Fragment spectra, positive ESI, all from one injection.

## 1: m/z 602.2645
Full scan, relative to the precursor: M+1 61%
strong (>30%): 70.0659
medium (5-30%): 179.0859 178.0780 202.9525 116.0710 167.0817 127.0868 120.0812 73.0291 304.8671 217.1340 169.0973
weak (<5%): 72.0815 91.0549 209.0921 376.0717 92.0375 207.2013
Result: Best ion formula, uncertain: C29H40N5O7S+. This spectrum alone may not be enough to confirm it. RT = 5.5 min Collision energy 55.
Annotated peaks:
m/z 70.0659 C4H8N+
m/z 73.0291 C3H5O2+
m/z 116.0710 C5H10NO2+
m/z 120.0812 C8H10N+
m/z 127.0868 C6H11N2O+
m/z 167.0817 C8H11N2O2+
m/z 169.0973 C8H13N2O2+
m/z 217.1340 C13H17N2O+
Structure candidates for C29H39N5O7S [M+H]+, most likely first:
CSCCC(NC(=O)C1CCC(=O)N1)C(=O)N1CCCC1C(=O)NC(Cc1ccccc1)C(=O)N1CCCC1C(=O)O (in silico): 0.15
none of these: 0.85

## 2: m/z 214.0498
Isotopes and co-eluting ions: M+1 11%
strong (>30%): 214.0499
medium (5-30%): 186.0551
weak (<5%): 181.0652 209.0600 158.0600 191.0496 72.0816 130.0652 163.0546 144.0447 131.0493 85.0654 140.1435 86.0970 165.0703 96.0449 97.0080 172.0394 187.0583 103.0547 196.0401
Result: Tentatively Resorufin, O=c1ccc2nc3ccc(O)cc3oc-2c1 (C12H7NO3, [M+H]+). RT = 5.5 min Collision energy 55.
Annotated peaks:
m/z 130.0652 C9H8N+
m/z 131.0493 C9H7O+
m/z 144.0447 C9H6NO+
m/z 158.0600 C10H8NO+
m/z 172.0394 C10H6NO2+
m/z 186.0551 C11H8NO2+
m/z 214.0499 C12H8NO3+ precursor
Structure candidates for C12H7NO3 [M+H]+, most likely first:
Resorufin, O=c1ccc2nc3ccc(O)cc3oc-2c1: 0.60
9-hydroxyphenoxazin-3-one, O=c1ccc2nc3c(O)cccc3oc-2c1: 0.04
O=c1cc2oc3ccccc3nc-2cc1O (in silico): 0.04
none of these: 0.32

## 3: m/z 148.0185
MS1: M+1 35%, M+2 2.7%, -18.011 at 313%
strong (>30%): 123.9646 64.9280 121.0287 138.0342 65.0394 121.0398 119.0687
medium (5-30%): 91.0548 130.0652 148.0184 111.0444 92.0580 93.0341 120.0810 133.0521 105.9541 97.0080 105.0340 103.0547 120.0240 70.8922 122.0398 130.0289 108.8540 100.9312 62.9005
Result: No annotation. RT = 5.6 min Collision energy 55.

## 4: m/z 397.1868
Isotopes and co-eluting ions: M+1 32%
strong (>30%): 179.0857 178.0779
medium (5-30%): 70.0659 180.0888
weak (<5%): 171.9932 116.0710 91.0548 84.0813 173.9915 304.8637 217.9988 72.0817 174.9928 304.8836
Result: Tentatively N=C(N)NCCCC(NC(=O)OCC1c2ccccc2-c2ccccc21)C(=O)O (C21H24N4O4, [M+H]+). RT = 5.5 min Collision energy 55.
Annotated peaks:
m/z 70.0659 C4H8N+
m/z 178.0779 C14H10+•
m/z 179.0857 C14H11+
Structure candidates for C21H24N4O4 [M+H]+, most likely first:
N=C(N)NCCCC(NC(=O)OCC1c2ccccc2-c2ccccc21)C(=O)O: 0.66
NC(N)=NCCCC(N)C(=O)OC(=O)OCC1c2ccccc2-c2ccccc21: 0.04
NC(=NCCCC(N)C(=O)O)NC(=O)OCC1c2ccccc2-c2ccccc21: 0.03
none of these: 0.27

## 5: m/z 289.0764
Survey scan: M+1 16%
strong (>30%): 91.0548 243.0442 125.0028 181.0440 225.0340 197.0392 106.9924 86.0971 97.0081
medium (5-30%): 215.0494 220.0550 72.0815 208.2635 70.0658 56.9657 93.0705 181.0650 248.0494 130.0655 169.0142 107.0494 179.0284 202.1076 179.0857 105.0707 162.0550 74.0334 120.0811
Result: Small ions: 130.0655 C9H8N+, 120.0811 C8H10N+, 105.0707 C8H9+, 93.0705 C7H9+, 91.0548 C7H7+, 86.0971 C5H12N+, 72.0815 C4H10N+, 70.0658 C4H8N+. RT = 5.5 min Collision energy 55.

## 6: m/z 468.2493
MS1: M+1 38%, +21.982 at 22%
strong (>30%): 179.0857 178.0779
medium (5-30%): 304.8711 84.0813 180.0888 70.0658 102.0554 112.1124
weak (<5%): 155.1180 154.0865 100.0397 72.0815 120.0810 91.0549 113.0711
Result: Ion C26H34N3O5+, likely [M+H]+ of C26H33N3O5; structure open. RT = 5.5 min Collision energy 55.
Annotated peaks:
m/z 70.0658 C4H8N+
m/z 84.0813 C5H10N+
m/z 102.0554 C4H8NO2+
m/z 112.1124 C7H14N+
m/z 155.1180 C8H15N2O+
m/z 178.0779 C14H10+•
m/z 179.0857 C14H11+

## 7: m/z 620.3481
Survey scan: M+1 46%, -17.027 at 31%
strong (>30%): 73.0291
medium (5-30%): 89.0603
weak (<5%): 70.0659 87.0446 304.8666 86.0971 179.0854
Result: Small ions: 89.0603 C4H9O2+, 73.0291 C3H5O2+. Ranked ion formulas (unconfirmed): C39H46N3O4+, score 0.34. RT = 5.6 min Collision energy 55.

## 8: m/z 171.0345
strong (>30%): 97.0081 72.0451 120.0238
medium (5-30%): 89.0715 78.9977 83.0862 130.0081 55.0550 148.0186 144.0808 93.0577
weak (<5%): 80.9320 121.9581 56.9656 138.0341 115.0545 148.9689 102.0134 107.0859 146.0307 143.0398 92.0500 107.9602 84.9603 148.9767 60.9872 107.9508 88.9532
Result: No annotation. The spectrum may be mixed. RT = 5.5 min Collision energy 55.

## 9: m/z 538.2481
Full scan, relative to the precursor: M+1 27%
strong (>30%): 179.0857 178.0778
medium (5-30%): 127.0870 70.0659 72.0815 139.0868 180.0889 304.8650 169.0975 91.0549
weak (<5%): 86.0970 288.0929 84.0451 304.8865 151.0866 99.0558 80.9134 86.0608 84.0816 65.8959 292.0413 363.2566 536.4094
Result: Small ions: 169.0975 C8H13N2O2+, 139.0868 C7H11N2O+, 127.0870 C6H11N2O+, 91.0549 C7H7+, 72.0815 C4H10N+, 70.0659 C4H8N+. RT = 5.5 min Collision energy 55.

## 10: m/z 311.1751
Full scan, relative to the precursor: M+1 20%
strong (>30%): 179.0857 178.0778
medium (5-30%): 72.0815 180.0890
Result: Tentatively NCCCCNC(=O)OCC1c2ccccc2-c2ccccc21 or a related isomer (C19H22N2O2, [M+H]+). RT = 5.5 min Collision energy 55.
Annotated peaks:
m/z 72.0815 C4H10N+
m/z 178.0778 C14H10+•
m/z 179.0857 C14H11+
Structure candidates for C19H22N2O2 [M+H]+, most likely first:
NCCCCNC(=O)OCC1c2ccccc2-c2ccccc21: 0.46
none of these: 0.54

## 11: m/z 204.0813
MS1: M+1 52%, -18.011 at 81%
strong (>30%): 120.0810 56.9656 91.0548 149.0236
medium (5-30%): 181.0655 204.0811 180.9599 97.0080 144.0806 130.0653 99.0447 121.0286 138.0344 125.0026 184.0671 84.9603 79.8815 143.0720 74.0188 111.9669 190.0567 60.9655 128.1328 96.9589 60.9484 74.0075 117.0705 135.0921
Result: Small ions: 99.0447 C5H7O2+. RT = 5.5 min Collision energy 55.

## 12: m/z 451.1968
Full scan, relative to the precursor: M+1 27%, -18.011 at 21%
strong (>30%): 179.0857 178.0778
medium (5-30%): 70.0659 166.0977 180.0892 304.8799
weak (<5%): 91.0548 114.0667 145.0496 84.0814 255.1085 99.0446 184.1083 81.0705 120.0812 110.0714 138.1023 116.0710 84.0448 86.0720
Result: Best ion formula, uncertain: C24H27N4O5+. RT = 5.5 min Collision energy 55.
Annotated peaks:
m/z 70.0659 C4H8N+
m/z 91.0548 C7H7+
m/z 114.0667 C4H8N3O+
m/z 166.0977 C8H12N3O+
m/z 178.0778 C14H10+•
m/z 179.0857 C14H11+

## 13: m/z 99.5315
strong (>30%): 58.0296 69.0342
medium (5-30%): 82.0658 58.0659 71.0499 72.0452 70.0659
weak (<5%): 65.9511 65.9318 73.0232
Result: Unassigned. The spectrum may be mixed. RT = 5.6 min Collision energy 55.

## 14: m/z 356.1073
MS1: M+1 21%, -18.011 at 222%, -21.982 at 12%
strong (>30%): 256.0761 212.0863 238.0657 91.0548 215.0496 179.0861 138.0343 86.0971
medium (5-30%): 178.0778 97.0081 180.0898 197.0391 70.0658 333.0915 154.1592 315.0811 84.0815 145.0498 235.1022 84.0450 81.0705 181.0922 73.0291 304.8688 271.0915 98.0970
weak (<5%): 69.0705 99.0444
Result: Small ions: 98.0970 C6H12N+, 91.0548 C7H7+, 86.0971 C5H12N+, 84.0815 C5H10N+, 84.0450 C4H6NO+, 81.0705 C6H9+, 73.0291 C3H5O2+, 70.0658 C4H8N+. RT = 5.6 min Collision energy 55.

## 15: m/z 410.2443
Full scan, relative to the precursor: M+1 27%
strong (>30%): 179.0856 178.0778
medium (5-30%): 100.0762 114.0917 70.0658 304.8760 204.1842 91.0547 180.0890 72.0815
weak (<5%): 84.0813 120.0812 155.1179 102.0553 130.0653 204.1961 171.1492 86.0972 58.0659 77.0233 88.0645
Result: Best ion formula, uncertain: C24H32N3O3+. RT = 5.5 min Collision energy 55.
Annotated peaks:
m/z 70.0658 C4H8N+
m/z 72.0815 C4H10N+
m/z 84.0813 C5H10N+
m/z 91.0547 C7H7+
m/z 100.0762 C5H10NO+
m/z 114.0917 C6H12NO+
m/z 120.0812 C8H10N+
m/z 178.0778 C14H10+•
m/z 179.0856 C14H11+

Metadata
Source: Bacteroides fragilis
Acquired on: Thermo Q-Exactive HF
Preparation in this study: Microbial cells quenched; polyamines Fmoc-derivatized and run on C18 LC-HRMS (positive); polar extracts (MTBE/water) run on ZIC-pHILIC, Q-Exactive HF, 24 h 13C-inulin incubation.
Strain: ATCC 25285
Method: Fmoc-derivatization-LC-HRMS
Time: 24 h
Material: microbial cells
Treatment: 13C-labelled inulin tracer
Dataset: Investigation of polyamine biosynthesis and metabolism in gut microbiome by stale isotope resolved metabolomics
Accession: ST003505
